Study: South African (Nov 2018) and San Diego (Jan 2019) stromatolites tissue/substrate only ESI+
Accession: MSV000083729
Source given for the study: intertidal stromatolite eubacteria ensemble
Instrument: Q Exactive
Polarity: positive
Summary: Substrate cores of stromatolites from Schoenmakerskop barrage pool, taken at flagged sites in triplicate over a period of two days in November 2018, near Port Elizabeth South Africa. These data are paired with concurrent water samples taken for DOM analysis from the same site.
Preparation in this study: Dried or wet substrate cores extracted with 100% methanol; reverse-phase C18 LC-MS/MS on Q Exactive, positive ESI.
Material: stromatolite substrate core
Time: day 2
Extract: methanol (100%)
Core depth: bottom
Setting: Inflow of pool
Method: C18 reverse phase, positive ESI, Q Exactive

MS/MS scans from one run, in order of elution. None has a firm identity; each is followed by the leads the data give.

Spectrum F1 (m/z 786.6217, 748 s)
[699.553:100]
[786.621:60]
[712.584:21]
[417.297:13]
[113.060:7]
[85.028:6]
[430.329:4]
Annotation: Small ions: 113.060 C6H9O2+, 85.028 C4H5O2+.

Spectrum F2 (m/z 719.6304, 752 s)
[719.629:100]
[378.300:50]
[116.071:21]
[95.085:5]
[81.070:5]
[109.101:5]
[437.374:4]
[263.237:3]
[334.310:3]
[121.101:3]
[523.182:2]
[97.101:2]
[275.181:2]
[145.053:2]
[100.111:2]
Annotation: Best ion formula, uncertain: C44H83N2O5+.
Peaks: 81.070: C6H9+; 95.085: C7H11+; 97.101: C7H13+; 109.101: C8H13+; 116.071: C5H10NO2+; 121.101: C9H13+; 263.237: C18H31O+; 334.310: C22H40NO+; 378.300: C23H40NO3+; 437.374: C26H49N2O3+; 719.629: C44H83N2O5+ precursor

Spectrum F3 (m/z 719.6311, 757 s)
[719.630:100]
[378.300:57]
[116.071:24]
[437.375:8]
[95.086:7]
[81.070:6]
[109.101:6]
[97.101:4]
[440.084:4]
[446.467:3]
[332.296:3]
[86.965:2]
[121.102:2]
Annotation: Best ion formula, uncertain: C44H83N2O5+.
Peaks: 81.070: C6H9+; 95.086: C7H11+; 97.101: C7H13+; 109.101: C8H13+; 116.071: C5H10NO2+; 121.102: C9H13+; 332.296: C22H38NO+; 378.300: C23H40NO3+; 437.375: C26H49N2O3+; 719.630: C44H83N2O5+ precursor

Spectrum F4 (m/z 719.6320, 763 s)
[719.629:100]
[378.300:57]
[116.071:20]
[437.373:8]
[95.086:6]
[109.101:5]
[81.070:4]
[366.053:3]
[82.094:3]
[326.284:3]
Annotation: Small ions: 116.071 C5H10NO2+, 109.101 C8H13+, 95.086 C7H11+, 81.070 C6H9+. Candidate ion formulas, none certain: C44H83N2O5+ (93% of fragment height).

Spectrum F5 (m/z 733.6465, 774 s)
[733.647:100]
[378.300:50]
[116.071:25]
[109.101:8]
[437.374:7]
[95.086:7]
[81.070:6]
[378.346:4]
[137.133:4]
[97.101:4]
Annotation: Small ions: 116.071 C5H10NO2+, 109.101 C8H13+, 97.101 C7H13+, 95.086 C7H11+, 81.070 C6H9+. Candidate ion formulas, none certain: C45H85N2O5+ (86% of fragment height).

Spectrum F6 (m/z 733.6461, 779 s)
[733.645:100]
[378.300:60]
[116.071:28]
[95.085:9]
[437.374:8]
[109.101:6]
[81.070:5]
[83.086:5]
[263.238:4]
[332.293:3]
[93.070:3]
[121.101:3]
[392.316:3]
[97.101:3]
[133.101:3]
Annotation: Small ions: 121.101 C9H13+, 116.071 C5H10NO2+, 109.101 C8H13+, 95.085 C7H11+, 93.070 C7H9+, 83.086 C6H11+, 81.070 C6H9+. Candidate ion formulas, none certain: C45H85N2O5+ (88% of fragment height).

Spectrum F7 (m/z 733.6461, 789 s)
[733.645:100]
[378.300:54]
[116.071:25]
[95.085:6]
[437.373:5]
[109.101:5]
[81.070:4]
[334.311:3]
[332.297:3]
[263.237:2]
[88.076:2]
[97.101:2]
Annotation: Candidate ion formulas, none certain: C45H85N2O5+ (83% of fragment height). Assuming C45H85N2O5+: fragments: 437.373 C26H49N2O3+, 378.300 C23H40NO3+, 334.311 C22H40NO+, 263.237 C18H31O+, 116.071 C5H10NO2+, 109.101 C8H13+, 97.101 C7H13+, 95.085 C7H11+, 88.076 C4H10NO+, 81.070 C6H9+.

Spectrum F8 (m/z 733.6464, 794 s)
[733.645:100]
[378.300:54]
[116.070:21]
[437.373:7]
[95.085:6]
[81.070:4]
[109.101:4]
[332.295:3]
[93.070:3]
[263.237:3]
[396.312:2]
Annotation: Small ions: 116.070 C5H10NO2+, 109.101 C8H13+, 95.085 C7H11+, 93.070 C7H9+, 81.070 C6H9+. Candidate ion formulas, none certain: C45H85N2O5+ (82% of fragment height).

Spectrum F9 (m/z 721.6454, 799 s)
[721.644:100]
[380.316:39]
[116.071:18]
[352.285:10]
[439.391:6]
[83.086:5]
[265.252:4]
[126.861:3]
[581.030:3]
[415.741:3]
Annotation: Candidate ion formulas, none certain: C44H85N2O5+ (79% of fragment height). Assuming C44H85N2O5+: assigned ions: 439.391 C26H51N2O3+, 380.316 C23H42NO3+, 352.285 C21H38NO3+, 265.252 C18H33O+, 116.071 C5H10NO2+, 83.086 C6H11+.

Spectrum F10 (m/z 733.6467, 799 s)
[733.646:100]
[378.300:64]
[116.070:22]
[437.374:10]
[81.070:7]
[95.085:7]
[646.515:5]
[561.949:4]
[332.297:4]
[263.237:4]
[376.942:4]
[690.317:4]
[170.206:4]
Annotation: Small ions: 116.070 C5H10NO2+, 95.085 C7H11+, 81.070 C6H9+. Candidate ion formulas, none certain: C45H85N2O5+ (66% of fragment height).

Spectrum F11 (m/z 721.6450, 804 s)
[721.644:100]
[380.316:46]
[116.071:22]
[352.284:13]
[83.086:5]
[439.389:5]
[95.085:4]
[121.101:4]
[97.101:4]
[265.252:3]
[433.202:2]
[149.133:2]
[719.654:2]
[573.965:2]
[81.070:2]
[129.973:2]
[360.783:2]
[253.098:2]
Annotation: Candidate ion formulas, none certain: C44H85N2O5+ (78% of fragment height). Assuming C44H85N2O5+: assigned ions: 439.389 C26H51N2O3+, 380.316 C23H42NO3+, 352.284 C21H38NO3+, 265.252 C18H33O+, 149.133 C11H17+, 121.101 C9H13+, 116.071 C5H10NO2+, 97.101 C7H13+, 95.085 C7H11+, 83.086 C6H11+, 81.070 C6H9+.

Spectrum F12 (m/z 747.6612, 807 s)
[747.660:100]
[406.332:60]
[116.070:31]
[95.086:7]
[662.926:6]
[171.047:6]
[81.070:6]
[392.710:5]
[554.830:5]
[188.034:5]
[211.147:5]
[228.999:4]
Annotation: Small ions: 116.070 C5H10NO2+, 95.086 C7H11+, 81.070 C6H9+. Candidate ion formulas, none certain: C46H87N2O5+ (72% of fragment height).

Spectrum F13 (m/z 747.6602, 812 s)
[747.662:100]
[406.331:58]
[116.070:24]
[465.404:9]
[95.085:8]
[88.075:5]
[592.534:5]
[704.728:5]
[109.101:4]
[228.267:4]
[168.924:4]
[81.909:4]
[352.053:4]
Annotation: Small ions: 116.070 C5H10NO2+, 109.101 C8H13+, 95.085 C7H11+, 88.075 C4H10NO+. Candidate ion formulas, none certain: C46H87N2O5+ (70% of fragment height).

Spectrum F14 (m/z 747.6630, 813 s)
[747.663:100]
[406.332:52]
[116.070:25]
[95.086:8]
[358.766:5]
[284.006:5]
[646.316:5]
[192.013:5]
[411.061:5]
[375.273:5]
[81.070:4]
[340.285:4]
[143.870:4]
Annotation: Small ions: 116.070 C5H10NO2+, 95.086 C7H11+, 81.070 C6H9+.

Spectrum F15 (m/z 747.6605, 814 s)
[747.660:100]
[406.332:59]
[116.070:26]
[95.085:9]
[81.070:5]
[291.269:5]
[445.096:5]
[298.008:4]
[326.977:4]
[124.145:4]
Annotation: Small ions: 116.070 C5H10NO2+, 95.085 C7H11+, 81.070 C6H9+. Candidate ion formulas, none certain: C46H87N2O5+ (71% of fragment height).
